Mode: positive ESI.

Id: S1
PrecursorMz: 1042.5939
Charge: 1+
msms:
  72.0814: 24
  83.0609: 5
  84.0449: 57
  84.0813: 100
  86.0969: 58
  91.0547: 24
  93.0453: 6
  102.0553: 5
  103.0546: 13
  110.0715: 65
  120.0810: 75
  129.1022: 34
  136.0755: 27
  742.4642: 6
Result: By mass alone: 120.0810 C8H10N+, 110.0715 C5H8N3+, 103.0546 C8H7+, 102.0553 C4H8NO2+, 93.0453 C5H5N2+, 91.0547 C7H7+, 86.0969 C5H12N+, 84.0813 C5H10N+, 84.0449 C4H6NO+, 83.0609 C4H7N2+, 72.0814 C4H10N+. tR 4.9 min.

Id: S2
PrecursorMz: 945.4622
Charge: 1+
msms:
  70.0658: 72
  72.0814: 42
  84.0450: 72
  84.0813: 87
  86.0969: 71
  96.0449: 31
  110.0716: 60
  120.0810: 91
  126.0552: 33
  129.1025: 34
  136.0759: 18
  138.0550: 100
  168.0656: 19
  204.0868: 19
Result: By mass alone: 129.1025 C6H13N2O+, 126.0552 C6H8NO2+, 120.0810 C8H10N+, 110.0716 C5H8N3+, 96.0449 C5H6NO+, 86.0969 C5H12N+, 84.0813 C5H10N+, 84.0450 C4H6NO+, 72.0814 C4H10N+, 70.0658 C4H8N+. tR 5.2 min.

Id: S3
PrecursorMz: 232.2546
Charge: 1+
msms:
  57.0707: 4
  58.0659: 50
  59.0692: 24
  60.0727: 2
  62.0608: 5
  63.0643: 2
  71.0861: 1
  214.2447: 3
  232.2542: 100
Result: Unknown. tR 5.6 min.

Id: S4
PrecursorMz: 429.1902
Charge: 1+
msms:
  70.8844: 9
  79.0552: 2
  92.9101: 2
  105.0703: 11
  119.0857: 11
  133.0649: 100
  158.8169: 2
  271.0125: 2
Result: Ion formula probably C24H29O7+. (p = 0.88). tR 5.7 min.
Annotated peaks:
  m/z 133.0649 C9H9O+
  m/z 119.0857 C9H11+
  m/z 105.0703 C8H9+

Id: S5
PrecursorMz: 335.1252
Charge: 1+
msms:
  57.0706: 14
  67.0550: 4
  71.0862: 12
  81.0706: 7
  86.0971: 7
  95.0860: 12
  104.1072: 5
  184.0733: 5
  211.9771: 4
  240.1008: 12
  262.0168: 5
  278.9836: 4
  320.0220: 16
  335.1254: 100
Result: By mass alone: 104.1072 C5H14NO+, 95.0860 C7H11+, 86.0971 C5H12N+, 81.0706 C6H9+, 71.0862 C5H11+, 67.0550 C5H7+, 57.0706 C4H9+. tR 7.1 min.

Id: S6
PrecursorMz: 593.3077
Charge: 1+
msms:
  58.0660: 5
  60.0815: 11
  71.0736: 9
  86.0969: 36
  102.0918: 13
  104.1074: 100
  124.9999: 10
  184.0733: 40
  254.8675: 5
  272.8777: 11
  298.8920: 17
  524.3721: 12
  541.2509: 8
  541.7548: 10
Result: By mass alone: 104.1074 C5H14NO+, 102.0918 C5H12NO+, 86.0969 C5H12N+, 60.0815 C3H10N+. Ranked ion formulas (unconfirmed): C30H45N2O10+ (score 0.11, explains 58%). tR 7.2 min.

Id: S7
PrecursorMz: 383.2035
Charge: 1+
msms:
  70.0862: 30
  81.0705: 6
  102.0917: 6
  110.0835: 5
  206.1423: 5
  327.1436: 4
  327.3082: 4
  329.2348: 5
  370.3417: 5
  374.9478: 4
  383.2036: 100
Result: By mass alone: 102.0917 C5H12NO+, 81.0705 C6H9+. tR 7.2 min.

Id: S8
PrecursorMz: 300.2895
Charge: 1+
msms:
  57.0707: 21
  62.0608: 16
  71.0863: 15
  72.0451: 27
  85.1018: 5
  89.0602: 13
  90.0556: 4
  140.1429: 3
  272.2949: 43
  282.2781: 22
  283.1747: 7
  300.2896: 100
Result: C18H38NO2+; most likely C18H37NO2 as [M+H]+. No structure assigned. (p = 0.83). tR 7.9 min.
Annotated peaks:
  m/z 300.2896 precursor
  m/z 272.2949 C17H38NO+ loss of CO
  m/z 140.1429 C9H18N+
  m/z 90.0556 C3H8NO2+
  m/z 85.1018 C6H13+
  m/z 72.0451 C3H6NO+
  m/z 71.0863 C5H11+
  m/z 62.0608 C2H8NO+
  m/z 57.0707 C4H9+

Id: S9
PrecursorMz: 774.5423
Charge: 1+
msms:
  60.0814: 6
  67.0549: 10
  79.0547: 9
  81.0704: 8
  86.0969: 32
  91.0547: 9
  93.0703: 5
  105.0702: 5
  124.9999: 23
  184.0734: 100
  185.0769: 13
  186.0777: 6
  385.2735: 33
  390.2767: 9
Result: Ion formula probably C45H77NO7P+. Class: Glycerophospholipids. This scan alone may not settle the call. (p = 0.83). tR 9.2 min.
Annotated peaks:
  m/z 390.2767 C20H41NO4P+
  m/z 184.0734 C5H15NO4P+
  m/z 124.9999 C2H6O4P+
  m/z 105.0702 C8H9+
  m/z 93.0703 C7H9+
  m/z 91.0547 C7H7+
  m/z 86.0969 C5H12N+
  m/z 81.0704 C6H9+
  m/z 79.0547 C6H7+
  m/z 67.0549 C5H7+
  m/z 60.0814 C3H10N+

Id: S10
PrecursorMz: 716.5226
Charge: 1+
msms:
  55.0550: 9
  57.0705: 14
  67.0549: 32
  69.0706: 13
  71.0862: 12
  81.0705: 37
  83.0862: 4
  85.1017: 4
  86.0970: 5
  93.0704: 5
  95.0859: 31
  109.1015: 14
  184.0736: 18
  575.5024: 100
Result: Ion formula C39H75NO8P+; adduct and structure open. Class: Glycerophospholipids. (p = 1.00). tR 9.4 min.
Annotated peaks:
  m/z 184.0736 C5H15NO4P+
  m/z 109.1015 C8H13+
  m/z 95.0859 C7H11+
  m/z 93.0704 C7H9+
  m/z 86.0970 C5H12N+
  m/z 85.1017 C6H13+
  m/z 83.0862 C6H11+
  m/z 81.0705 C6H9+
  m/z 71.0862 C5H11+
  m/z 69.0706 C5H9+
  m/z 67.0549 C5H7+
  m/z 57.0705 C4H9+
  m/z 55.0550 C4H7+

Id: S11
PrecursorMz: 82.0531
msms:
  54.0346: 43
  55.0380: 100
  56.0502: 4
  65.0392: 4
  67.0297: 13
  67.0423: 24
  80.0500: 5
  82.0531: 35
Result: By mass alone: 67.0297 C3H3N2+, 54.0346 C3H4N+. tR 10.5 min.

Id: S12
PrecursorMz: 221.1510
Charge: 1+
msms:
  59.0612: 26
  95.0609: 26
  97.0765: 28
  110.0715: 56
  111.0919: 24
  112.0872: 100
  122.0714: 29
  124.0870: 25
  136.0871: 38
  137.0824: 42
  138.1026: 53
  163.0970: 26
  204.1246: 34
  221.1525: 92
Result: Ion formula probably C10H17N6+. (p = 0.69). tR 10.5 min.
Annotated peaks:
  m/z 221.1525 precursor
  m/z 204.1246 C10H14N5+ loss of NH3
  m/z 138.1026 C7H12N3+ loss of C3H5N3
  m/z 137.0824 C6H9N4+ loss of C4H8N2
  m/z 136.0871 C7H10N3+ loss of C3H7N3
  m/z 124.0870 C6H10N3+ loss of C4H7N3
  m/z 122.0714 C6H8N3+ loss of C4H9N3
  m/z 112.0872 C5H10N3+
  m/z 111.0919 C6H11N2+
  m/z 110.0715 C5H8N3+
  m/z 97.0765 C5H9N2+
  m/z 95.0609 C5H7N2+
  m/z 59.0612 C2H7N2+

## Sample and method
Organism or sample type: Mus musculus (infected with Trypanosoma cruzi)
Acquired on: Q Exactive
Preparation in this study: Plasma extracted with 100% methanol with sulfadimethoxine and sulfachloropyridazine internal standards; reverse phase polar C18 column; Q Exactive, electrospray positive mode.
Sample metadata: extract: methanol (100%); treatment: vehicle; latitude and longitude as deposited: 35.19 N, 97.44 W; health: acute Chagas disease; material: blood plasma; method: polar C18, positive mode, Q Exactive
Study: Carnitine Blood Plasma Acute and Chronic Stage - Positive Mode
